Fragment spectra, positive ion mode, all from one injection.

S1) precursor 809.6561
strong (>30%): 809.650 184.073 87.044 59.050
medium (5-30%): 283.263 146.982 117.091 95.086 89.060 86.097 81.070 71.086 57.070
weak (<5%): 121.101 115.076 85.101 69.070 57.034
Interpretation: Fragments with one fitting formula: 95.086 C7H11+, 89.060 C4H9O2+, 87.044 C4H7O2+, 86.097 C5H12N+, 81.070 C6H9+, 71.086 C5H11+, 59.050 C3H7O+, 57.070 C4H9+. Retention 7.6 min.

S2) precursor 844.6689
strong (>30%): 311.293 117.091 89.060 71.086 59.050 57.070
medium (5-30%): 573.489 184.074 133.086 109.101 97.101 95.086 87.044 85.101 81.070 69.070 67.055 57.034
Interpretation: Fragments with one fitting formula: 109.101 C8H13+, 97.101 C7H13+, 95.086 C7H11+, 89.060 C4H9O2+, 87.044 C4H7O2+, 85.101 C6H13+, 81.070 C6H9+, 71.086 C5H11+, 69.070 C5H9+, 67.055 C5H7+, 59.050 C3H7O+, 57.070 C4H9+, 57.034 C3H5O+. Possible markers: 89.060 (polyethylene glycol unit). Retention 6.3 min.

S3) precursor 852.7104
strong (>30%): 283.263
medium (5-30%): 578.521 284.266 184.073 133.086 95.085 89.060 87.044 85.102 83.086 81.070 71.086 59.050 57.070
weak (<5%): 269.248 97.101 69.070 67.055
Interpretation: Fragments with one fitting formula: 95.085 C7H11+, 89.060 C4H9O2+, 87.044 C4H7O2+, 85.102 C6H13+, 83.086 C6H11+, 81.070 C6H9+, 71.086 C5H11+, 59.050 C3H7O+, 57.070 C4H9+. Possible markers: 89.060 (polyethylene glycol unit). Retention 7.0 min.

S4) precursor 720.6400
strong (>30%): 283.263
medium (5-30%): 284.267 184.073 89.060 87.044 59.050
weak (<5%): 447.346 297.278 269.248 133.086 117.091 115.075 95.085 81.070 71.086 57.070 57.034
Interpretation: [M+NH4]+ of C41H82O8; a weak lead is CCCCCCCCCCCCCCCC(=O)OCCOCCOCCOCCOCCOCCOCCCCCCCCCCCCC or something close to it. Retention 7.6 min.
Possible structures for C41H82O8 [M+NH4]+ (probability): CCCCCCCCCCCCCCCC(=O)OCCOCCOCCOCCOCCOCCOCCCCCCCCCCCCC, p=53%; other, p=47%
Peak assignments: 59.050 C3H7O+; 87.044 C4H7O2+; 117.091 C6H13O2+; 269.248 C17H33O2+; 283.263 C18H35O2+

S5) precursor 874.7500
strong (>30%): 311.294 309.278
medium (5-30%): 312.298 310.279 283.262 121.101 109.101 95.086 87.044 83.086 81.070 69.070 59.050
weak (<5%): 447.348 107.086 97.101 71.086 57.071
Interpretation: Fragments with one fitting formula: 121.101 C9H13+, 109.101 C8H13+, 95.086 C7H11+, 87.044 C4H7O2+, 83.086 C6H11+, 81.070 C6H9+, 69.070 C5H9+, 59.050 C3H7O+. Retention 7.4 min.

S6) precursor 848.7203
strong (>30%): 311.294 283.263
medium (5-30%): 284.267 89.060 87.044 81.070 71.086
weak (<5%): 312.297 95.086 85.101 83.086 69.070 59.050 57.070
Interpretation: Fragments with one fitting formula: 89.060 C4H9O2+, 87.044 C4H7O2+, 81.070 C6H9+, 71.086 C5H11+. Retention 7.0 min.

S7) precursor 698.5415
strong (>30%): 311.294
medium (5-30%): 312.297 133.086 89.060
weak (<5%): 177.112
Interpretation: Likely CCCCCCCCCCCCCCCCCC(=O)OCCOCCOCCOCCOCCOCCOCCOCCOCCO or a close isomer (C36H72O11, [M+NH4]+). Class: Fatty Acyls. Retention 6.0 min.
Possible structures for C36H72O11 [M+NH4]+ (probability): CCCCCCCCCCCCCCCCCC(=O)OCCOCCOCCOCCOCCOCCOCCOCCOCCO, p=74%; other, p=26%
Peak assignments: 89.060 C4H9O2+; 133.086 C6H13O3+; 311.294 C20H39O2+

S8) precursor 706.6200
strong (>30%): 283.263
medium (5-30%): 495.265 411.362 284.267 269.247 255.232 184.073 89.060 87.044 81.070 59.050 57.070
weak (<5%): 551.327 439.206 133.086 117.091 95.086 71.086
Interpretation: [M+NH4]+ of C40H80O8; a weak lead is CCCCCCCCCCCCCCCC(=O)OCCOCCOCCOCCOCCOCCOCCCCCCCCCCCC or something close to it. Retention 6.7 min.
Possible structures for C40H80O8 [M+NH4]+ (probability): CCCCCCCCCCCCCCCC(=O)OCCOCCOCCOCCOCCOCCOCCCCCCCCCCCC, p=61%; other, p=39%
Peak assignments: 57.070 C4H9+; 59.050 C3H7O+; 71.086 C5H11+; 81.070 C6H9+; 87.044 C4H7O2+; 95.086 C7H11+; 184.073 C9H12O4+•; 255.232 C16H31O2+; 269.247 C17H33O2+; 283.263 C18H35O2+

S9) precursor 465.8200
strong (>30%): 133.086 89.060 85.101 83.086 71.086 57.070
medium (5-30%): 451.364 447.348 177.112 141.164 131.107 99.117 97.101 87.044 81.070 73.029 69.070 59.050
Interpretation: Fragments with one fitting formula: 141.164 C10H21+, 131.107 C7H15O2+, 99.117 C7H15+, 97.101 C7H13+, 89.060 C4H9O2+, 87.044 C4H7O2+, 85.101 C6H13+, 83.086 C6H11+, 81.070 C6H9+, 73.029 C3H5O2+, 71.086 C5H11+, 69.070 C5H9+, 59.050 C3H7O+, 57.070 C4H9+. Possible markers: 89.060 (polyethylene glycol unit). Retention 5.4 min.

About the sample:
Organism: Homo sapiens
MS platform: Q Exactive
Study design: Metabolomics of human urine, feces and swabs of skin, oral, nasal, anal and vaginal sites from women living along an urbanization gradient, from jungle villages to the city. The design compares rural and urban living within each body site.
Clinical group: healthy
Method: C18 positive ESI, Q Exactive
Extract: ethanol-water (9:1)
Material: arm skin
Title: Amerindians UrbanizationGradient
MassIVE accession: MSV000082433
